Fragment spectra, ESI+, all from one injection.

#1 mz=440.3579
20-100%: 89.0598 [C4H9O2+], 133.0860 [C6H13O3+], 85.1013 [C6H13+]
5-20%: 283.1748 [C12H27O7+], 71.0858 [C5H11+], 57.0704 [C4H9+], 177.1123 [C8H17O4+], 423.3318 [C22H47O7+ (loss of NH3)]
0-5%: 229.2165, 73.0651
Annotation: [M+NH4]+ of C22H46O7; a weak lead is CCCCCCCCCCOCCOCCOCCOCCOCCOCCO or something close to it. Class: Organooxygen compounds. Elutes at 4.4 min.
Ranked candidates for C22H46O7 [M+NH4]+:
CCCCCCCCCCOCCOCCOCCOCCOCCOCCO, p=64%
CC(C)CCCCCCCOCCOCCOCCOCCOCCOCCO, p=6%
other, p=30%

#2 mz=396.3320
20-100%: 89.0598 [C4H9O2+], 133.0860 [C6H13O3+], 239.1490 [C10H23O6+], 85.1013 [C6H13+], 71.0858 [C5H11+]
5-20%: 57.0704 [C4H9+], 379.3058 [C20H43O6+ (loss of NH3)], 177.1123 [C8H17O4+]
0-5%: 151.0967 [C6H15O4+], 195.1228
Annotation: [M+NH4]+ of C20H42O6; a weak lead is 2-[2-[2-[2-(2-decoxyethoxy)ethoxy]ethoxy]ethoxy]ethanol, CCCCCCCCCCOCCOCCOCCOCCOCCO or something close to it. Class: Organooxygen compounds. Elutes at 4.4 min.
Ranked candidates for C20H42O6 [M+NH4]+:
2-[2-[2-[2-(2-decoxyethoxy)ethoxy]ethoxy]ethoxy]ethanol, CCCCCCCCCCOCCOCCOCCOCCOCCO, p=53%
CCCCC(C)CCCCOCCOCCOCCOCCOCCO, p=6%
CCCCCCC(C)CCOCCOCCOCCOCCOCCO, p=5%
CC(C)CCCCCCCOCCOCCOCCOCCOCCO, p=4%
CCCCCC(C)CCCOCCOCCOCCOCCOCCO, p=4%
other, p=28%

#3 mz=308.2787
20-100%: 89.0598, 151.0966 [C6H15O4+], 85.1013 [C6H13+], 71.0858 [C5H11+], 133.0860
5-20%: 57.0704 [C4H9+], 291.2526 [C16H35O4+ (loss of NH3)], 107.0704 [C4H11O3+]
Annotation: [M+NH4]+ of C16H34O4; a weak lead is 2-[2-(2-decoxyethoxy)ethoxy]ethanol, CCCCCCCCCCOCCOCCOCCO or something close to it. Class: Organooxygen compounds. Elutes at 4.4 min.
Ranked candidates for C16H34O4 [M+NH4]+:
2-[2-(2-decoxyethoxy)ethoxy]ethanol, CCCCCCCCCCOCCOCCOCCO, p=49%
2-[2-[2-(8-methylnonoxy)ethoxy]ethoxy]ethanol, CC(C)CCCCCCCOCCOCCOCCO, p=14%
2-[2-[2-(3-methylnonoxy)ethoxy]ethoxy]ethanol, CCCCCCC(C)CCOCCOCCOCCO, p=6%
2-[2-[2-(7-methylnonoxy)ethoxy]ethoxy]ethanol, CCC(C)CCCCCCOCCOCCOCCO, p=4%
other, p=27%

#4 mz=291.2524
20-100%: 89.0598, 57.0704 [C4H9+], 71.0859 [C5H11+], 151.0967 [C6H15O4+], 85.1013 [C6H13+]
5-20%: 133.0860, 107.0705 [C4H11O3+]
0-5%: 95.0857, 83.0858, 109.1014
Annotation: [M+H]+ of C16H34O4; a weak lead is 2-[2-(2-decoxyethoxy)ethoxy]ethanol, CCCCCCCCCCOCCOCCOCCO or something close to it. Class: Organooxygen compounds. Elutes at 4.4 min.
Ranked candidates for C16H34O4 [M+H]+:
2-[2-(2-decoxyethoxy)ethoxy]ethanol, CCCCCCCCCCOCCOCCOCCO, p=54%
2-[2-(2-decan-2-yloxyethoxy)ethoxy]ethanol, CCCCCCCCC(C)OCCOCCOCCO, p=4%
other, p=42%

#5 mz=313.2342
20-100%: 313.2354 [precursor]
5-20%: 57.0703 [C4H9+], 71.0859 [C5H11+], 95.0856 [C7H11+], 85.1014 [C6H13+]
0-5%: 83.0858 [C6H11+], 57.0340 [C3H5O+], 81.0701 [C6H9+], 69.0703 [C5H9+], 109.1014 [C8H13+]
Annotation: [M+Na]+ of C16H34O4; a weak lead is 2-[2-(2-decoxyethoxy)ethoxy]ethanol, CCCCCCCCCCOCCOCCOCCO or something close to it. Class: Organooxygen compounds. Another ion of the same compound would help confirm this. Elutes at 4.4 min.

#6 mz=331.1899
20-100%: 271.1690 [C18H23O2+ (loss of C2H4O2)], 149.0598 [C9H9O2+]
5-20%: 191.1067 [C12H15O2+], 272.1724, 177.0911 [C11H13O2+], 121.1012 [C9H13+], 149.0961 [C10H13O+]
0-5%: 229.1586 [C16H21O+], 151.0754 [C9H11O2+], 331.1897 [precursor]
Annotation: Likely formula C20H26O4 ([M+H]+, ion C20H27O4+). Elutes at 4.4 min.

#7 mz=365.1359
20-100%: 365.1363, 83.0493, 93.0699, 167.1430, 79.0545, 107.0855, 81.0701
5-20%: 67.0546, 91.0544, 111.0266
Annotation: By mass alone: 107.0855 C8H11+, 93.0699 C7H9+, 91.0544 C7H7+, 83.0493 C5H7O+, 81.0701 C6H9+, 79.0545 C6H7+, 67.0546 C5H7+. Elutes at 4.4 min.

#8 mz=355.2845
20-100%: 95.0857 [C7H11+], 81.0701 [C6H9+], 245.2263 [C18H29+], 109.1015 [C8H13+], 263.2365 [C18H31O+ (loss of C3H8O3)], 67.0546 [C5H7+], 123.1168 [C9H15+], 83.0858 [C6H11+], 121.1013 [C9H13+], 69.0701 [C5H9+]
Annotation: Likely formula C21H38O4 ([M+H]+, ion C21H39O4+). Elutes at 4.4 min.

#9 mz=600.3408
20-100%: 339.2902 [C21H39O3+], 265.2526 [C18H33O+], 247.2419 [C18H31+], 121.1013 [C9H13+], 135.1169 [C10H15+], 95.0856 [C7H11+], 97.1010 [C7H13+], 69.0702 [C5H9+], 109.1014 [C8H13+], 357.3018 [C21H41O4+]
Annotation: Tentatively the lipid SQMG 18:1 (C27H50O11S, [M+NH4]+). Elutes at 4.5 min.

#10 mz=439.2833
20-100%: 207.1378 [C13H19O2+], 95.0491 [C6H7O+], 407.2584 [C27H35O3+ (loss of CH4O)], 151.0754 [C9H11O2+], 231.1381 [C15H19O2+], 111.0805 [C7H11O+], 93.0699 [C7H9+], 81.0700 [C6H9+], 179.1062 [C11H15O2+], 123.0806 [C8H11O+]
Annotation: Best ion formula, uncertain: C28H39O4+. Elutes at 4.5 min.

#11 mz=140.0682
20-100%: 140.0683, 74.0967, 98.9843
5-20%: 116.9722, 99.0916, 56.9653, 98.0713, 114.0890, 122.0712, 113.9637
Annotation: By mass alone: 98.0713 C4H8N3+. Elutes at 4.5 min.

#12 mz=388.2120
20-100%: 163.0755 [C10H11O2+], 105.0336 [C7H5O+]
5-20%: 89.0598, 133.0866
0-5%: 93.0702, 69.0704
Annotation: Best ion formula, uncertain: C22H30NO5+. Elutes at 4.5 min.

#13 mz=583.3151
20-100%: 339.2896 [C21H39O3+], 265.2527 [C18H33O+], 247.2422 [C18H31+], 121.1012 [C9H13+], 135.1168 [C10H15+], 95.0856 [C7H11+], 81.0701 [C6H9+], 83.0857 [C6H11+], 109.1013 [C8H13+], 97.1013 [C7H13+]
Annotation: Tentatively the lipid SQMG 18:1 (C27H50O11S, [M+H]+). Elutes at 4.5 min.

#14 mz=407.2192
20-100%: 407.2178 [precursor], 347.1981 [C22H28NaO2+ (loss of C2H4O2)], 365.1364
5-20%: 239.1084, 366.1391, 105.0701 [C8H9+], 95.0492 [C6H7O+], 81.0701 [C6H9+]
0-5%: 241.1229 [C16H17O2+], 121.1012 [C9H13+]
Annotation: [M+Na]+ of C24H32O4; a weak lead is Megestrol acetate, CC(=O)OC1(C(C)=O)CCC2C3C=C(C)C4=CC(=O)CCC4(C)C3CCC21C or something close to it. Class: Steroids and steroid derivatives. Elutes at 4.5 min.
Ranked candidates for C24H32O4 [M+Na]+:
Megestrol acetate, CC(=O)OC1(C(C)=O)CCC2C3C=C(C)C4=CC(=O)CCC4(C)C3CCC21C, p=37%
CC(=O)OC1CC2C3C=C(C)C4=CC(=O)CCC4(C)C3CCC2(C)C1C(C)=O, p=10%
CC(=O)OCC=C1CCC2C3CC(C)C4=CC(=O)C=CC4(C)C3C(O)CC12C, p=8%
C=C1C(=O)C=CC2(C)C1CCC1C2CCC2(C)C1CCC2(OC(C)=O)C(C)=O, p=4%
other, p=41%

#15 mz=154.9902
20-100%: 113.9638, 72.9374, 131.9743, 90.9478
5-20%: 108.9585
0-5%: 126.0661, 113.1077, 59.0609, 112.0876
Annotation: Reads as inorganic or metal-containing ion. Elutes at 4.5 min.

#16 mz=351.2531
20-100%: 259.2055 [C18H27O+ (loss of C3H8O3)], 351.2537 [precursor], 161.1327 [C12H17+], 241.1956 [C18H25+], 175.1483 [C13H19+], 81.0701 [C6H9+], 95.0855 [C7H11+], 105.0700 [C8H9+], 119.0856 [C9H11+], 133.1013 [C10H13+]
Annotation: Probably MG 18:4, C21H34O4, as [M+H]+. Elutes at 4.6 min.

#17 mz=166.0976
20-100%: 124.0871 [C6H10N3+ (loss of C2H2O)], 84.9599, 166.0975 [precursor], 69.0339 [C4H5O+ (loss of C4H7N3)]
5-20%: 83.0494 [C5H7O+ (loss of C3H5N3)], 102.9705, 85.0286, 148.0869 [C8H10N3+ (loss of H2O)], 125.0822, 83.0605 [C4H7N2+ (loss of C4H5NO)]
Annotation: Likely formula C8H11N3O ([M+H]+, ion C8H12N3O+). Elutes at 4.6 min.

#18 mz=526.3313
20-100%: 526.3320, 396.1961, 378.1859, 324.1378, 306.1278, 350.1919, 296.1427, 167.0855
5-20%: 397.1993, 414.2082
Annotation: Not annotated. Elutes at 4.6 min.

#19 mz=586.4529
20-100%: 89.0598 [C4H9O2+], 133.0860 [C6H13O3+], 57.0704 [C4H9+]
5-20%: 71.0859 [C5H11+], 85.1013 [C6H13+], 177.1125 [C8H17O4+], 73.0651 [C4H9O+], 87.0442 [C4H7O2+]
0-5%: 415.2543 [C18H39O10+], 117.0912
Annotation: [M+NH4]+ of C29H60O10; a weak lead is CCCCCCCCCCCOCCOCCOCCOCCOCCOCCOCCOCCOCCO or something close to it. Class: Organooxygen compounds. Elutes at 4.6 min.
Ranked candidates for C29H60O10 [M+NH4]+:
CCCCCCCCCCCOCCOCCOCCOCCOCCOCCOCCOCCOCCO, p=50%
other, p=50%

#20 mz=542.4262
20-100%: 89.0598 [C4H9O2+], 133.0860 [C6H13O3+], 57.0704 [C4H9+]
5-20%: 71.0858 [C5H11+], 85.1013 [C6H13+], 177.1122 [C8H17O4+], 371.2276 [C16H35O9+], 73.0650 [C4H9O+]
0-5%: 525.4006 [C27H57O9+ (loss of NH3)], 87.0441 [C4H7O2+]
Annotation: [M+NH4]+ of C27H56O9; a weak lead is CCCCCCCCCCCOCCOCCOCCOCCOCCOCCOCCOCCO or something close to it. Class: Organooxygen compounds. Elutes at 4.6 min.
Ranked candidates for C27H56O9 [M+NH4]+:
CCCCCCCCCCCOCCOCCOCCOCCOCCOCCOCCOCCO, p=61%
other, p=39%

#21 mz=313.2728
20-100%: 91.0543 [C7H7+], 149.0235
5-20%: 313.2725 [precursor], 57.0704 [C4H9+], 71.0859 [C5H11+], 92.0575
0-5%: 95.0854, 85.1012, 81.0701, 57.0340
Annotation: Tentatively the lipid MG 16:0 (C19H38O4, [M+H-H2O]+). Elutes at 4.6 min.

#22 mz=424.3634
20-100%: 89.0598, 133.0860, 57.0704 [C4H9+], 71.0858 [C5H11+], 85.1013 [C6H13+], 239.1490 [C10H23O6+], 407.3370 [C22H47O6+ (loss of NH3)]
5-20%: 177.1122, 99.1168 [C7H15+], 97.1014 [C7H13+]
Annotation: [M+NH4]+ of C22H46O6; a weak lead is Laureth-5, CCCCCCCCCCCCOCCOCCOCCOCCOCCO or something close to it. Class: Organooxygen compounds. Elutes at 4.6 min.
Ranked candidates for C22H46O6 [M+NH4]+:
Laureth-5, CCCCCCCCCCCCOCCOCCOCCOCCOCCO, p=69%
CCCCCC(C)CCCCCOCCOCCOCCOCCOCCO, p=7%
CCCCCCCCC(C)CCOCCOCCOCCOCCOCCO, p=6%
CCCCCCC(C)CCCCOCCOCCOCCOCCOCCO, p=3%
other, p=15%

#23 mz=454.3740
20-100%: 89.0598 [C4H9O2+], 133.0860 [C6H13O3+], 57.0704 [C4H9+], 283.1748 [C12H27O7+]
5-20%: 71.0858 [C5H11+], 85.1013 [C6H13+], 177.1123 [C8H17O4+], 437.3477 [C23H49O7+ (loss of NH3)]
0-5%: 243.2320, 73.0651
Annotation: [M+NH4]+ of C23H48O7; a weak lead is CCCCCCCCCCCOCCOCCOCCOCCOCCOCCO or something close to it. Class: Organooxygen compounds. Elutes at 4.6 min.
Ranked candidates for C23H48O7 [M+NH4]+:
CCCCCCCCCCCOCCOCCOCCOCCOCCOCCO, p=67%
other, p=33%

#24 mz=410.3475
20-100%: 89.0598, 133.0860, 239.1491 [C10H23O6+], 57.0704 [C4H9+]
5-20%: 71.0858 [C5H11+], 85.1013 [C6H13+], 393.3211 [C21H45O6+ (loss of NH3)], 177.1123
0-5%: 151.0965 [C6H15O4+], 195.1230
Annotation: [M+NH4]+ of C21H44O6; a weak lead is 2-[2-[2-[2-(2-undecoxyethoxy)ethoxy]ethoxy]ethoxy]ethanol, CCCCCCCCCCCOCCOCCOCCOCCOCCO or something close to it. Class: Organooxygen compounds. Elutes at 4.6 min.
Ranked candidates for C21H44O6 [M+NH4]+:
2-[2-[2-[2-(2-undecoxyethoxy)ethoxy]ethoxy]ethoxy]ethanol, CCCCCCCCCCCOCCOCCOCCOCCOCCO, p=58%
CC(C)CCCCCCCCOCCOCCOCCOCCOCCO, p=6%
CCCCCCCC(C)CCOCCOCCOCCOCCOCCO, p=5%
CCC(C)CCCCCCCOCCOCCOCCOCCOCCO, p=5%
other, p=26%

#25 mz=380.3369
20-100%: 89.0598, 57.0704 [C4H9+], 195.1229 [C8H19O5+], 71.0859 [C5H11+], 363.3109 [C20H43O5+ (loss of NH3)], 85.1013 [C6H13+], 133.0860
5-20%: 177.1124, 107.0705 [C4H11O3+], 99.1171 [C7H15+]
Annotation: Likely 3,6,9,12-Tetraoxatetracosan-1-ol, CCCCCCCCCCCCOCCOCCOCCOCCO or a close isomer (C20H42O5, [M+NH4]+). Class: Organooxygen compounds. Elutes at 4.6 min.
Ranked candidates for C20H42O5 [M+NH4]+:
3,6,9,12-Tetraoxatetracosan-1-ol, CCCCCCCCCCCCOCCOCCOCCOCCO, p=79%
2-[2-[2-[2-(5-methylundecoxy)ethoxy]ethoxy]ethoxy]ethanol, CCCCCCC(C)CCCCOCCOCCOCCOCCO, p=5%
other, p=16%

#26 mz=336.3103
20-100%: 151.0967 [C6H15O4+], 57.0704 [C4H9+], 89.0598, 71.0859 [C5H11+], 85.1013 [C6H13+], 133.0861, 319.2841 [C18H39O4+ (loss of NH3)]
5-20%: 99.1169 [C7H15+], 277.1558
0-5%: 107.0702 [C4H11O3+]
Annotation: [M+NH4]+ of C18H38O4; a weak lead is Triethylene Glycol Monododecyl Ether, CCCCCCCCCCCCOCCOCCOCCO or something close to it. Class: Organooxygen compounds. Elutes at 4.7 min.
Ranked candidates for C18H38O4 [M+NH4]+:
Triethylene Glycol Monododecyl Ether, CCCCCCCCCCCCOCCOCCOCCO, p=70%
2-[2-[2-(10-methylundecoxy)ethoxy]ethoxy]ethanol, CC(C)CCCCCCCCCOCCOCCOCCO, p=3%
other, p=27%

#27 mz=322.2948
20-100%: 89.0598, 151.0966 [C6H15O4+], 57.0704 [C4H9+], 133.0860
5-20%: 71.0858 [C5H11+], 85.1013 [C6H13+], 305.2681 [C17H37O4+ (loss of NH3)], 107.0702 [C4H11O3+]
Annotation: Likely 2-[2-(2-undecoxyethoxy)ethoxy]ethanol, CCCCCCCCCCCOCCOCCOCCO or a close isomer (C17H36O4, [M+NH4]+). Class: Organooxygen compounds. Elutes at 4.7 min.
Ranked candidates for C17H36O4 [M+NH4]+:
2-[2-(2-undecoxyethoxy)ethoxy]ethanol, CCCCCCCCCCCOCCOCCOCCO, p=72%
other, p=28%

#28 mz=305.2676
20-100%: 89.0598, 151.0966 [C6H15O4+], 57.0704 [C4H9+], 71.0858 [C5H11+]
5-20%: 85.1012 [C6H13+], 91.0543 [C7H7+], 133.0859, 107.0704 [C4H11O3+]
0-5%: 57.0339 [C3H5O+], 212.2375
Annotation: [M+H]+ of C17H36O4; a weak lead is 2-[2-(2-undecoxyethoxy)ethoxy]ethanol, CCCCCCCCCCCOCCOCCOCCO or something close to it. Class: Organooxygen compounds. Elutes at 4.7 min.
Ranked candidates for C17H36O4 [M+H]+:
2-[2-(2-undecoxyethoxy)ethoxy]ethanol, CCCCCCCCCCCOCCOCCOCCO, p=69%
2-[2-[2-(2-methyldecoxy)ethoxy]ethoxy]ethanol, CCCCCCCCC(C)COCCOCCOCCO, p=4%
other, p=27%

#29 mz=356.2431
20-100%: 177.0911 [C11H13O2+]
5-20%: 147.0805 [C10H11O+], 119.0856 [C9H11+], 149.0598 [C9H9O2+], 178.0943, 135.1166 [C10H15+]
0-5%: 121.1013 [C9H13+], 69.0702 [C5H9+], 95.0855 [C7H11+], 81.0699 [C6H9+]
Annotation: [M+NH4]+ of C19H30O5, probably Piperonyl butoxide, CCCCOCCOCCOCc1cc2c(cc1CCC)OCO2. Class: Benzodioxoles. Elutes at 4.7 min.
Ranked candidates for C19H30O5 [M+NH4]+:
Piperonyl butoxide, CCCCOCCOCCOCc1cc2c(cc1CCC)OCO2, p=89%
other, p=11%

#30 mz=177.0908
20-100%: 119.0489 [C8H7O+ (loss of C3H6O)], 119.0860 [C9H11+ (loss of C2H2O2)], 149.0241, 177.0907 [precursor], 118.0867, 58.0657, 153.9371, 88.0218, 91.0543 [C7H7+ (loss of C4H6O2)], 136.0878 [C9H12O+•]
Annotation: Likely formula C11H12O2 ([M+H]+, ion C11H13O2+). Elutes at 4.7 min.

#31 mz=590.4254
20-100%: 89.0598, 133.0861, 71.0858 [C5H11+], 291.2316 [C19H31O2+], 247.2057 [C17H27O+], 121.0648 [C8H9O+], 85.1015 [C6H13+]
5-20%: 177.1128, 57.0704 [C4H9+], 165.0920 [C10H13O2+]
Annotation: [M+NH4]+ of C31H56O9; a weak lead is CCCCCCCCCc1ccc(OCCOCCOCCOCCOCCOCCOCCOCCO)cc1 or something close to it. Class: Phenol ethers. Elutes at 4.7 min.
Ranked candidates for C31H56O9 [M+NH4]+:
CCCCCCCCCc1ccc(OCCOCCOCCOCCOCCOCCOCCOCCO)cc1, p=42%
CCCCCCC(C)(C)c1ccc(OCCOCCOCCOCCOCCOCCOCCOCCO)cc1, p=7%
CCC(C)CCC(CC)c1ccc(OCCOCCOCCOCCOCCOCCOCCOCCO)cc1, p=3%
other, p=48%

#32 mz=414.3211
20-100%: 271.1536 [C14H23O5+], 121.0647 [C8H9O+], 89.0597, 71.0858 [C5H11+], 165.0910 [C10H13O2+], 133.0860, 85.1012 [C6H13+], 57.0703 [C4H9+]
5-20%: 209.1174 [C12H17O3+], 93.0699 [C7H9+]
Annotation: [M+NH4]+ of C23H40O5; a weak lead is nonoxynol 4, CCCCCCCCCc1ccc(OCCOCCOCCOCCO)cc1 or something close to it. Elutes at 4.8 min.
Ranked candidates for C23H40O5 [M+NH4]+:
CCCCCCC(C)(C)c1ccc(OCCOCCOCCOCCO)cc1, p=30%
nonoxynol 4, CCCCCCCCCc1ccc(OCCOCCOCCOCCO)cc1, p=19%
other, p=51%

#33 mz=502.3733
20-100%: 89.0597, 133.0859, 359.2066 [C18H31O7+], 71.0858 [C5H11+], 121.0650 [C8H9O+], 165.0907 [C10H13O2+], 291.2312, 57.0704 [C4H9+]
5-20%: 85.1011 [C6H13+], 485.3459 [C27H49O7+ (loss of NH3)]
Annotation: [M+NH4]+ of C27H48O7; a weak lead is CCCCCCCCCc1ccc(OCCOCCOCCOCCOCCOCCO)cc1 or something close to it. Class: Benzene and substituted derivatives. Elutes at 4.8 min.
Ranked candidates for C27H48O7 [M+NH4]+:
CCCCCCC(C)(C)c1ccc(OCCOCCOCCOCCOCCOCCO)cc1, p=21%
CCCCCCCCCc1ccc(OCCOCCOCCOCCOCCOCCO)cc1, p=14%
other, p=65%

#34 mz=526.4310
20-100%: 89.0597, 133.0859, 57.0703 [C4H9+], 71.0858 [C5H11+], 85.1012 [C6H13+], 177.1122
5-20%: 327.2007 [C14H31O8+], 509.4050 [C27H57O8+ (loss of NH3)], 99.1166 [C7H15+], 69.0701 [C5H9+]
Annotation: [M+NH4]+ of C27H56O8; a weak lead is CCCCCCCCCCCCCOCCOCCOCCOCCOCCOCCOCCO or something close to it. Class: Organooxygen compounds. Elutes at 4.8 min.
Ranked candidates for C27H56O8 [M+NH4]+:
CCCCCCCCCCCCCOCCOCCOCCOCCOCCOCCOCCO, p=69%
CC(C)CCCCCCCCCCOCCOCCOCCOCCOCCOCCOCCO, p=4%
other, p=27%

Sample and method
Source given for the study: environmental samples
Mass spectrometer: Q Exactive
Preparation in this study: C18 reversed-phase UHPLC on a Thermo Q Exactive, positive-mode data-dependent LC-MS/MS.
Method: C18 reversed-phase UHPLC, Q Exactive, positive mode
Title: EMP 500 Metabolomics
Tags: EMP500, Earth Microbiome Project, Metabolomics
